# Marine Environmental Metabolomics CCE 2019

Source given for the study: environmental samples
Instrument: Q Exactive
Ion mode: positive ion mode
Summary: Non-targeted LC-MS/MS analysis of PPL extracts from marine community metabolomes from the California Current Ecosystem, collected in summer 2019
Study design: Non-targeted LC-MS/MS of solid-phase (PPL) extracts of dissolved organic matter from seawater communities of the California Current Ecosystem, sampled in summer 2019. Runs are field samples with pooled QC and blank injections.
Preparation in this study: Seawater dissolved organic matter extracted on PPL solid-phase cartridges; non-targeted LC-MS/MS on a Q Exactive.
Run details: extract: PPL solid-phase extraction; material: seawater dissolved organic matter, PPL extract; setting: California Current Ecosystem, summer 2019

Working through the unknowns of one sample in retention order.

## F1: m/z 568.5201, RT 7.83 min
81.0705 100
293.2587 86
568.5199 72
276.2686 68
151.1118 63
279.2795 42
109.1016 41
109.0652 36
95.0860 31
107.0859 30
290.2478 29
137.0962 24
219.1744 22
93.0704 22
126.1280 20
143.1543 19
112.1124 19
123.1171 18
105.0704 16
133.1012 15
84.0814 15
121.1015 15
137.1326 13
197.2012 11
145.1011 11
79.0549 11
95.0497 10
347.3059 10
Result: By mass alone: 151.1118 C10H15O+, 143.1543 C8H19N2+, 137.1326 C10H17+, 137.0962 C9H13O+, 126.1280 C8H16N+, 123.1171 C9H15+, 112.1124 C7H14N+, 109.1016 C8H13+, 109.0652 C7H9O+, 107.0859 C8H11+, 105.0704 C8H9+, 95.0860 C7H11+, 95.0497 C6H7O+, 93.0704 C7H9+, 84.0814 C5H10N+, 81.0705 C6H9+, 79.0549 C6H7+.

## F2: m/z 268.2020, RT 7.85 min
186.1603 100 C9H20N3O+ loss of C5H6O
83.0498 39 C5H7O+
142.0977 38 C6H12N3O+
268.2036 18 precursor
223.1886 4
191.1068 3
233.1538 3
Result: Best ion formula, uncertain: C14H26N3O2+. Estimated probability 0.88.

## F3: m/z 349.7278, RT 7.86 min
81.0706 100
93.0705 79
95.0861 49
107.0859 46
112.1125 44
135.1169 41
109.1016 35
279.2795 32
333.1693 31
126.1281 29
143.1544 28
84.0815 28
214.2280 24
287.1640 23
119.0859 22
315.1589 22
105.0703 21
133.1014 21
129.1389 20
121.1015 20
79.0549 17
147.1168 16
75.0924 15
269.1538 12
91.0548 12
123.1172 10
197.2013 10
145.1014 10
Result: By mass alone: 147.1168 C11H15+, 143.1544 C8H19N2+, 135.1169 C10H15+, 129.1389 C7H17N2+, 126.1281 C8H16N+, 123.1172 C9H15+, 119.0859 C9H11+, 112.1125 C7H14N+, 109.1016 C8H13+, 107.0859 C8H11+, 105.0703 C8H9+, 95.0861 C7H11+, 93.0705 C7H9+, 91.0548 C7H7+, 84.0815 C5H10N+, 81.0706 C6H9+, 79.0549 C6H7+, 75.0924 C3H11N2+.

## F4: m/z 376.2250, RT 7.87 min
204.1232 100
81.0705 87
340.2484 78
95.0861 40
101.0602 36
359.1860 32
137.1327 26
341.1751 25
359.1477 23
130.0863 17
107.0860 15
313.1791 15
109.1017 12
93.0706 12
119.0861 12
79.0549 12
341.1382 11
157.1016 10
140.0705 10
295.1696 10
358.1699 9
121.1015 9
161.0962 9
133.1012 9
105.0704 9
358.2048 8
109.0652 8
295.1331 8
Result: Neutral losses: HCl to 340.2484. By mass alone: 161.0962 C11H13O+, 157.1016 C12H13+, 137.1327 C10H17+, 130.0863 C6H12NO2+, 119.0861 C9H11+, 109.1017 C8H13+, 109.0652 C7H9O+, 107.0860 C8H11+, 105.0704 C8H9+, 101.0602 C5H9O2+, 95.0861 C7H11+, 93.0706 C7H9+, 81.0705 C6H9+, 79.0549 C6H7+.

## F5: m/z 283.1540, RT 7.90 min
125.0963 100 C8H13O+
223.1328 69 C13H19O3+ loss of C2H4O2
107.0859 53 C8H11+
181.1223 43 C11H17O2+
149.0598 30 C9H9O2+
81.0705 29 C6H9+
141.0547 26 C7H9O3+
205.1224 23 C13H17O2+ loss of C2H6O3
85.0290 21 C4H5O2+
83.0861 19 C6H11+
139.0754 15 C8H11O2+
212.2203 15
145.1012 14
82.0738 13
75.0923 13
112.1124 12
165.0911 11 C10H13O2+
187.1118 9 C13H15O+ loss of C2H8O4
129.1388 9
139.1117 9 C9H15O+
113.1158 8
95.0861 8 C7H11+
146.1652 6
130.1424 5
83.0498 5 C5H7O+
211.2169 5
121.1014 5
147.1690 4
Result: Ion C15H23O5+, likely [M+H]+ of C15H22O5; structure open. Estimated probability 0.87.

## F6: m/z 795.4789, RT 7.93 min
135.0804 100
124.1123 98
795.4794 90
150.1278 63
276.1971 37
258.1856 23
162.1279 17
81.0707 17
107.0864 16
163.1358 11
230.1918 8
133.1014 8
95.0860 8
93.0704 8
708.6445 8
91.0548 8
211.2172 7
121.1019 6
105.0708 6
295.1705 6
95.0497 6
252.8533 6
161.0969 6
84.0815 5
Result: By mass alone: 162.1279 C11H16N+, 150.1278 C10H16N+, 135.0804 C9H11O+, 124.1123 C8H14N+, 95.0860 C7H11+, 95.0497 C6H7O+, 93.0704 C7H9+, 91.0548 C7H7+, 84.0815 C5H10N+.

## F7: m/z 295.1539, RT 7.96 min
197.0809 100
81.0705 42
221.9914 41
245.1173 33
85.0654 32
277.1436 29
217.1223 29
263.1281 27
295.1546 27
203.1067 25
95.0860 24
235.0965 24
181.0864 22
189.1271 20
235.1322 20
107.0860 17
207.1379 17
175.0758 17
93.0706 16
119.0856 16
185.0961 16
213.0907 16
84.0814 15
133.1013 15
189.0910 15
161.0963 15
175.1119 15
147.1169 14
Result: Neutral losses: H2O to 277.1436, CH4O to 263.1281. By mass alone: 161.0963 C11H13O+, 147.1169 C11H15+, 119.0856 C9H11+, 107.0860 C8H11+, 95.0860 C7H11+, 93.0706 C7H9+, 85.0654 C5H9O+, 84.0814 C5H10N+, 81.0705 C6H9+.

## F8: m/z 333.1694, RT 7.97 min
333.1696 100 precursor
287.1641 83
315.1592 58 C19H23O4+ loss of H2O
315.1957 42
269.1539 41 C18H21O2+ loss of CH2O2 + H2O
171.1172 29 C13H15+
107.0860 29 C8H11+
255.1378 29 C17H19O2+ loss of C2H6O3
241.1587 28 C17H21O+ loss of C2H4O4
119.0859 28 C9H11+
157.1017 27 C12H13+
227.1429 27 C16H19O+
105.0704 25 C8H9+
297.1485 25 C19H21O3+ loss of 2 H2O
81.0705 24 C6H9+
145.1014 24
133.1014 24
95.0861 23 C7H11+
185.1329 23 C14H17+
173.0961 22 C12H13O+
159.1170 22 C12H15+
273.1490 22 C17H21O3+ loss of C2H4O2
297.1854 22
121.1015 21
213.1278 21 C15H17O+
93.0705 20 C7H9+
135.0807 20 C9H11O+
199.1123 20 C14H15O+
Result: Ion formula C19H25O5+; adduct and structure open. Estimated probability 1.00.

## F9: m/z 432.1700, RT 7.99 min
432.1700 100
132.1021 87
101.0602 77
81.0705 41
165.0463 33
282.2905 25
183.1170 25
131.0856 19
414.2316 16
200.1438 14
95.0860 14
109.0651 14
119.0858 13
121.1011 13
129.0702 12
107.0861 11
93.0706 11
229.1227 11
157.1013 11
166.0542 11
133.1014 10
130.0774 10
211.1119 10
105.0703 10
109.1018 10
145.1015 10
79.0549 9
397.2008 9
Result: By mass alone: 157.1013 C12H13+, 132.1021 C6H14NO2+, 131.0856 C10H11+, 129.0702 C10H9+, 119.0858 C9H11+, 109.1018 C8H13+, 109.0651 C7H9O+, 107.0861 C8H11+, 105.0703 C8H9+, 101.0602 C5H9O2+, 95.0860 C7H11+, 93.0706 C7H9+, 81.0705 C6H9+, 79.0549 C6H7+.

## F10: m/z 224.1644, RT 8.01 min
224.1644 100 precursor
206.1539 68 C13H20NO+ loss of H2O
164.1069 23 C10H14NO+ loss of C3H8O
178.1225 5 C11H16NO+ loss of C2H6O
152.1070 4 C9H14NO+ loss of C4H8O
163.0993 4
150.0912 3 C9H12NO+ loss of C4H10O
136.0757 2
Result: Ion C13H22NO2+, likely [M+H]+ of C13H21NO2; structure open. Estimated probability 0.86.

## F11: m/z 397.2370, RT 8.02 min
361.3577 100
397.2397 92 precursor
81.0705 49 C6H9+
95.0860 23 C7H11+
171.1169 22 C13H15+
151.0754 17 C9H11O2+
159.0804 14 C11H11O+
93.0704 14 C7H9+
121.1014 13
140.1433 12
199.1115 12 C14H15O+
119.0858 12 C9H11+
133.1013 12
145.1013 12
165.0910 11 C10H13O2+
109.1016 11 C8H13+
131.0857 11 C10H11+
107.0858 11 C8H11+
105.0703 10 C8H9+
217.1224 10 C14H17O2+
290.2840 10
157.1704 9
143.0855 9 C11H11+
123.0807 9 C8H11O+
135.0806 9 C9H11O+
147.0809 9 C10H11O+
177.0912 9 C11H13O2+
161.0960 8 C11H13O+
Result: Best ion formula, uncertain: C25H33O4+. Estimated probability 0.82.

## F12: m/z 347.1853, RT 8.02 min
347.1857 100 precursor
329.1747 52
301.1805 35 C19H25O3+ loss of CH2O2
283.1696 31 C19H23O2+ loss of CH2O2 + H2O
191.0703 28 C11H11O3+
311.1631 25
291.1226 22
107.0859 22 C8H11+
171.1167 20 C13H15+
81.0706 20 C6H9+
133.1014 19
287.1646 18 C18H23O3+ loss of C2H4O2
269.1530 18
199.1120 18 C14H15O+
119.0859 18 C9H11+
159.1168 18 C12H15+
173.0962 18 C12H13O+
145.1015 17
121.1014 17
157.1012 17 C12H13+
187.1124 17 C13H15O+
227.1068 17 C15H15O2+
241.1227 17 C16H17O2+
135.0805 17 C9H11O+
255.1747 17 C18H23O+ loss of C2H4O4
161.0963 16 C11H13O+
329.1384 16
185.1327 15 C14H17+
Result: Ion formula C20H27O5+; adduct and structure open. Estimated probability 1.00.

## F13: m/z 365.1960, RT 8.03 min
347.1852 100
335.2349 84
301.1794 62
273.1847 54
291.1952 34
81.0705 33 C6H9+
319.1899 32
217.1222 31 C14H17O2+
365.1957 31 precursor
147.1168 30 C11H15+
145.1013 28
107.0860 27 C8H11+
214.1589 26
105.0704 25 C8H9+
125.0600 24 C7H9O2+
131.0858 24 C10H11+
283.1686 24
329.1741 23
171.1169 23 C13H15+
93.0705 22 C7H9+
245.1172 22 C15H17O3+
133.1013 22
139.0755 22 C8H11O2+
195.1378 22 C12H19O2+
157.1012 21 C12H13+
231.1793 21
121.1016 20
135.1169 20 C10H15+
Result: Ion C20H29O6+, likely [M+H]+ of C20H28O6; structure open. Estimated probability 0.86.

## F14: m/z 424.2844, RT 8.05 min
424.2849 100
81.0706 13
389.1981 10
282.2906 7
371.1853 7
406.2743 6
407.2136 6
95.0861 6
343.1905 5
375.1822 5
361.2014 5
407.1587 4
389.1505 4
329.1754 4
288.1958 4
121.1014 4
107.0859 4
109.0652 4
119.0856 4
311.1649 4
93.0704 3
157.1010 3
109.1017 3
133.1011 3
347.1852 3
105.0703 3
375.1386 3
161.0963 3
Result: Neutral losses: H2O to 406.2743. By mass alone: 161.0963 C11H13O+, 119.0856 C9H11+, 109.1017 C8H13+, 109.0652 C7H9O+, 107.0859 C8H11+, 105.0703 C8H9+, 95.0861 C7H11+, 93.0704 C7H9+, 81.0706 C6H9+.

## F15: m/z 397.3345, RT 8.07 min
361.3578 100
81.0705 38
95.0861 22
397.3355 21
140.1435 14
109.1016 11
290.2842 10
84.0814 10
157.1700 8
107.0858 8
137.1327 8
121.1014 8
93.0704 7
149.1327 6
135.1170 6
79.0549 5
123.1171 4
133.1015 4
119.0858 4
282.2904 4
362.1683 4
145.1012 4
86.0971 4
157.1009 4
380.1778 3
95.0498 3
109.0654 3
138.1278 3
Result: By mass alone: 157.1700 C9H21N2+, 149.1327 C11H17+, 140.1435 C9H18N+, 137.1327 C10H17+, 135.1170 C10H15+, 109.1016 C8H13+, 107.0858 C8H11+, 95.0861 C7H11+, 93.0704 C7H9+, 84.0814 C5H10N+, 81.0705 C6H9+.

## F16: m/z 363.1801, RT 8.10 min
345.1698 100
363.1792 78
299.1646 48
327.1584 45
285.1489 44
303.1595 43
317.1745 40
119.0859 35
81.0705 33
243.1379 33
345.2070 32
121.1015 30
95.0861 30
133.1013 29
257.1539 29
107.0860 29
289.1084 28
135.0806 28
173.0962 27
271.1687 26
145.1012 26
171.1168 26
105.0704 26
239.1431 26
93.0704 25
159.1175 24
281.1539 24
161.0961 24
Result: Neutral losses: H2O to 345.1698, CH2O2 to 317.1745, C2H4O2 to 303.1595, CH2O2 + H2O to 299.1646. By mass alone: 173.0962 C12H13O+, 161.0961 C11H13O+, 159.1175 C12H15+, 135.0806 C9H11O+, 119.0859 C9H11+, 107.0860 C8H11+, 105.0704 C8H9+, 95.0861 C7H11+, 93.0704 C7H9+, 81.0705 C6H9+.

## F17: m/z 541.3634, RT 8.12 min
541.3644 100 precursor
454.2955 42 C28H40NO4+ loss of C4H9NO
81.0707 36 C6H9+
95.0859 25 C7H11+
523.3231 20
146.0967 17 C10H12N+
93.0706 16 C7H9+
107.0863 16 C8H11+
522.8243 16
121.1019 15
133.1016 15
119.0861 14 C9H11+
95.0498 14 C6H7O+
105.0704 13 C8H9+
84.0814 13 C5H10N+
97.0655 13 C6H9O+
505.4916 12
523.8264 11
109.1018 11 C8H13+
91.0549 11 C7H7+
135.0805 10 C9H11O+
109.0655 10 C7H9O+
82.0659 10 C5H8N+
532.8294 9
125.0597 9 C7H9O2+
532.3342 9
277.2735 9
149.0967 9 C10H13O+
Result: Best ion formula, uncertain: C32H49N2O5+. Estimated probability 0.58.

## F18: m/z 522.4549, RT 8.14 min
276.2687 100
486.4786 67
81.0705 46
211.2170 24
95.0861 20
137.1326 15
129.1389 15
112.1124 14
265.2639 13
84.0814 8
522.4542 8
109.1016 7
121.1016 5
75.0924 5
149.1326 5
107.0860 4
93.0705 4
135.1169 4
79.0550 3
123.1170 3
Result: By mass alone: 137.1326 C10H17+, 129.1389 C7H17N2+, 112.1124 C7H14N+, 109.1016 C8H13+, 95.0861 C7H11+, 84.0814 C5H10N+, 81.0705 C6H9+.

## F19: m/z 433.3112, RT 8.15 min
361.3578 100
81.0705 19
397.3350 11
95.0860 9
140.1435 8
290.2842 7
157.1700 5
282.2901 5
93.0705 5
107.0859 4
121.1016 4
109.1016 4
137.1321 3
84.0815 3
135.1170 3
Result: Neutral losses: HCl to 397.3350. By mass alone: 140.1435 C9H18N+, 95.0860 C7H11+, 81.0705 C6H9+.
